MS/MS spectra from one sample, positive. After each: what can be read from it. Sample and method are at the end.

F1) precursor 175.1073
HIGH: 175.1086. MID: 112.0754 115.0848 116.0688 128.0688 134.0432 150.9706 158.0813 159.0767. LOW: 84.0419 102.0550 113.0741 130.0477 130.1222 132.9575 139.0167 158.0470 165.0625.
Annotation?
Ion C7H15N2O3+, likely [M+H]+ of C7H14N2O3; structure open. Elutes at 0.3 min.

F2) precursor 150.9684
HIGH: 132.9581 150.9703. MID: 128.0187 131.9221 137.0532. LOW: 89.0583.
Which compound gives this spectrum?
Mass differences fit H2O to 132.9581. Formula candidates: C3H6Cl2NaO+ (37% of fragment height). Elutes at 1.3 min.

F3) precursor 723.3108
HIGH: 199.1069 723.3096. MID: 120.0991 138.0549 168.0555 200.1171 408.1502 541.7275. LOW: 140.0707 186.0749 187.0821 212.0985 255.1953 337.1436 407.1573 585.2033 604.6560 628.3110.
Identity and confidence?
Small ions: 168.0555 C10H6N3+, 140.0707 C7H10NO2+, 138.0549 C7H8NO2+. Formula candidates: C35H47N8O5S2+ (86% of fragment height). Elutes at 1.6 min.

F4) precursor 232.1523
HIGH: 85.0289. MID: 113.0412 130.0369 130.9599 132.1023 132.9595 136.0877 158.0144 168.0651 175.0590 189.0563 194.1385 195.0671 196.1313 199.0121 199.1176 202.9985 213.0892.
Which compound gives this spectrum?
Mass differences fit 2 H2O to 196.1313. Elutes at 1.7 min.

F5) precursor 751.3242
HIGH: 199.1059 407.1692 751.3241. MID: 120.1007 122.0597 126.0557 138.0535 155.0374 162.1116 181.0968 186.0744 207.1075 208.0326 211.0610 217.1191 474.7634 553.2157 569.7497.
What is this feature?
Small ions: 162.1116 C7H16NO3+, 122.0597 C7H8NO+. Elutes at 1.8 min.

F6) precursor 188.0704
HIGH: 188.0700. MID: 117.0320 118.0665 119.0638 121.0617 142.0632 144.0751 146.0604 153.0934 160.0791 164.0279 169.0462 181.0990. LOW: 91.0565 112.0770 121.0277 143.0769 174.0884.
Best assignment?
Composition C11H10NO2+; not identified further. Elutes at 1.8 min.

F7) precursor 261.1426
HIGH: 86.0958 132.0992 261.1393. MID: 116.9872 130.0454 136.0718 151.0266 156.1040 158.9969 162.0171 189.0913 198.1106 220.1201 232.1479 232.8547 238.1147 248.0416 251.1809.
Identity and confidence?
Mass differences fit C5H7NO3 to 132.0992. Small ions: 86.0958 C5H12N+. Elutes at 1.9 min.

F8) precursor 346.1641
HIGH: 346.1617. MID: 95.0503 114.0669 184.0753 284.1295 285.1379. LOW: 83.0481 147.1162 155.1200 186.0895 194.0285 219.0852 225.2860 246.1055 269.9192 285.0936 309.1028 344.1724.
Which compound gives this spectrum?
Small ions: 147.1162 C11H15+. Elutes at 1.9 min.

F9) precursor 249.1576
HIGH: 136.0726 [C6H11NNaO+ (loss of C6H11NO)]. MID: 98.9754 119.0495 [C8H7O+ (loss of C4H15N2NaO)] 133.0312 149.0579 177.0785 185.0714 198.1112 201.0572 230.0832 231.0480. LOW: 137.0818 146.0308 159.0874 172.0416 229.2021 232.0697 232.0940.
What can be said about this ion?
Best ion formula, uncertain: C12H22N2NaO2+. This ion alone may not settle the call. Elutes at 1.9 min.

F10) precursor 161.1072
HIGH: 144.0804 [C10H10N+ (loss of NH3)]. MID: 161.1071 [C10H13N2+ (precursor)]. LOW: 97.9697 114.0917 115.0584 117.0676 118.0653 127.0369 128.1105 129.0373 129.0537 131.9749 133.0597 137.0478 144.0498 156.9803.
Best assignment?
Tentatively Tryptamine, NCCc1c[nH]c2ccccc12 (C10H12N2, [M+H]+). This scan alone may not settle the call. Elutes at 1.9 min.
Candidates for C10H12N2 [M+H]+, with the chance of each: Tryptamine, NCCc1c[nH]c2ccccc12 0.64; not listed 0.36

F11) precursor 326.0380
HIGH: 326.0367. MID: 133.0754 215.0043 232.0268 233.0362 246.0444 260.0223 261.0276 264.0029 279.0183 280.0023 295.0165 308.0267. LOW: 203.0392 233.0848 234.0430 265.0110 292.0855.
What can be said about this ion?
Best ion formula, uncertain: C11H12N5O3S2+. This scan alone may not settle the call. Elutes at 2.0 min.

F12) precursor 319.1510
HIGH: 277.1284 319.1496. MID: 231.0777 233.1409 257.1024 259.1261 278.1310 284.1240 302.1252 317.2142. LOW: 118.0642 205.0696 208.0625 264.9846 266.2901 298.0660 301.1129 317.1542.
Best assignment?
Mass differences fit NH3 to 302.1252. Small ions: 118.0642 C8H8N+. Elutes at 2.1 min.

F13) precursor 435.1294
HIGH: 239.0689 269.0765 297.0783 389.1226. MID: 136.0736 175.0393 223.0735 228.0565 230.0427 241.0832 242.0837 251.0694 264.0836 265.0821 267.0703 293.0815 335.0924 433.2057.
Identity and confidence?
Mass differences fit CH2O2 to 389.1226. Formula candidates: C22H19N4O6+ (87% of fragment height). Assuming C22H19N4O6+: peaks explained: 389.1226 C21H17N4O4+, 335.0924 C21H11N4O+, 269.0765 C11H13N2O6+, 265.0821 C12H13N2O5+, 251.0694 C16H11O3+, 239.0689 C15H11O3+, 175.0393 C10H7O3+. Elutes at 2.1 min.

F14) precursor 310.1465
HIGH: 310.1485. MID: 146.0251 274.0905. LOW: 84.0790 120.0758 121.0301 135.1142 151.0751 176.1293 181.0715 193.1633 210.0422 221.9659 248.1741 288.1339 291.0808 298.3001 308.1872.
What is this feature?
Small ions: 151.0751 C9H11O2+. Elutes at 2.1 min.

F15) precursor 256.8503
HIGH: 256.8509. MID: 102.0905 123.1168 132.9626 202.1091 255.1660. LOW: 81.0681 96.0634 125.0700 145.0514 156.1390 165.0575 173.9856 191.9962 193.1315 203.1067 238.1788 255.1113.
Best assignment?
No confident match or formula. Elutes at 2.2 min.

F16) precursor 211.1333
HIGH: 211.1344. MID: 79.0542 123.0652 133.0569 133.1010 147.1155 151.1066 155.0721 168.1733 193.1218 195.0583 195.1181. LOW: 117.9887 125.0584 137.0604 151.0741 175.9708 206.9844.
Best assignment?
Mass differences fit H2O to 193.1218. Small ions: 133.1010 C10H13+, 79.0542 C6H7+. Elutes at 2.4 min.

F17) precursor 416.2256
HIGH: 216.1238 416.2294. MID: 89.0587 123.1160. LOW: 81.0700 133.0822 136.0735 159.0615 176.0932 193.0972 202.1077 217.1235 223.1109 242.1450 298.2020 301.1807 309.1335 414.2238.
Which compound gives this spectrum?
Small ions: 123.1160 C9H15+, 81.0700 C6H9+. Elutes at 2.5 min.

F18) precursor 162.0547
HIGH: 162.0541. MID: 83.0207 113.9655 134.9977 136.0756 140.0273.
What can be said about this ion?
Best ion formula, uncertain: C9H8NO2+. Elutes at 2.7 min.

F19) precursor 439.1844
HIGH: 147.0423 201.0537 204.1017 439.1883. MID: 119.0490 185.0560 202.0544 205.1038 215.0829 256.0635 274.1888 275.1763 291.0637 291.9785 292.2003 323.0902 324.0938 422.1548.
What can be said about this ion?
Unknown. Elutes at 2.8 min.

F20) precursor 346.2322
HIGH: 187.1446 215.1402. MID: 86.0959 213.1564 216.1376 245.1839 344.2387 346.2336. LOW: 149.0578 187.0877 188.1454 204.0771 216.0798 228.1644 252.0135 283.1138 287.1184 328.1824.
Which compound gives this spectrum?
Best ion formula, uncertain: C16H32N3O5+. This scan alone may not settle the call. Elutes at 2.8 min.

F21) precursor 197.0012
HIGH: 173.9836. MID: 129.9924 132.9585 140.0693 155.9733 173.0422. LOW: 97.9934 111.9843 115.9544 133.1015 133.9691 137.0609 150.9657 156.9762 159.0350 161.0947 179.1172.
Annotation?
Likely inorganic or metal-containing ion. This scan alone may not settle the call. Elutes at 2.9 min.

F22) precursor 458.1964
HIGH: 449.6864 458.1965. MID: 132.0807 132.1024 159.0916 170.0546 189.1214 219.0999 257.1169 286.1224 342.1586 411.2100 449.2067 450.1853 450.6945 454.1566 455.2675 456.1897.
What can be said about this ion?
Small ions: 159.0916 C10H11N2+, 132.0807 C9H10N+. Elutes at 2.9 min.

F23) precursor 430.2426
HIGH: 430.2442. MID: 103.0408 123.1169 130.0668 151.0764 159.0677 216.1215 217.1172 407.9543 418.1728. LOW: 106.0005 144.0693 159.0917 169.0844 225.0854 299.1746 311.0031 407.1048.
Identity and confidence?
Best ion formula, uncertain: C21H36NO8+. Elutes at 3.0 min.

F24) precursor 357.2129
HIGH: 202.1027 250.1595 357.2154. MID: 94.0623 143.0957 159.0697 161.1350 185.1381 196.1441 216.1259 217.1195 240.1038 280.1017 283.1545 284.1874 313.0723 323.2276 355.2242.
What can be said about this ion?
Unknown. Elutes at 3.1 min.

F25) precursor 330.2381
HIGH: 213.1933 241.1902 [C13H25N2O2+ (loss of C3H7NO2)]. MID: 100.1121 [C6H14N+] 139.0356 214.2010 217.1533 [C10H21N2O3+ (loss of C6H11NO)] 242.1940 261.8343 330.2401 [C16H32N3O4+ (precursor)]. LOW: 120.0820 188.0924 216.1256 239.1635 [C14H23O3+ (loss of C2H9N3O)] 248.9796 249.0917 278.1529 317.0449 328.2146.
Best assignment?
Ion C16H32N3O4+, likely [M+H]+ of C16H31N3O4; structure open. Elutes at 3.1 min.

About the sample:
Organism: Mus musculus
Instrument: maXis
Study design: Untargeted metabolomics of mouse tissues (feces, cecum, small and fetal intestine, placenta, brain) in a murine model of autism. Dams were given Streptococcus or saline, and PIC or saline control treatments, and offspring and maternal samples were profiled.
Data set: CalTech murine model autism study
MassIVE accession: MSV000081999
